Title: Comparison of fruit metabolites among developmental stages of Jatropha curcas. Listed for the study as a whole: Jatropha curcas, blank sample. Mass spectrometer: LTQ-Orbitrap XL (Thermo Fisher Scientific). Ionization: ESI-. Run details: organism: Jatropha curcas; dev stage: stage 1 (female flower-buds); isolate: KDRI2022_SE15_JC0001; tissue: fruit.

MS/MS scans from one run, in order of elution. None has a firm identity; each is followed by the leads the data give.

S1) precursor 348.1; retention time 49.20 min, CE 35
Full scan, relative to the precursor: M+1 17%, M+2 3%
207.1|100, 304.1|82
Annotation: Tentatively Ampicillin, CC1(C)SC2C(NC(=O)C(N)c3ccccc3)C(=O)N2C1C(=O)O or a related isomer (C16H19N3O4S, [M-H]-). This scan alone may not settle the call. (p = 0.68).
Candidates for C16H19N3O4S [M-H]-, with the chance of each: Ampicillin, CC1(C)SC2C(NC(=O)C(N)c3ccccc3)C(=O)N2C1C(=O)O 0.68; Penicillin T, CC1(C)SC2C(NC(=O)Cc3ccc(N)cc3)C(=O)N2C1C(=O)O 0.03; not listed 0.29

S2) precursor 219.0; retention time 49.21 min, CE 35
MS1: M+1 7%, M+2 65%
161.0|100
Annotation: Tentative composition C8H5Cl2O3-.

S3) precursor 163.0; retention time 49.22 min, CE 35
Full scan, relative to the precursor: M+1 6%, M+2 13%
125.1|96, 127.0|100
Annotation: Likely inorganic or metal-containing ion. This scan alone may not settle the call. (p = 0.78)
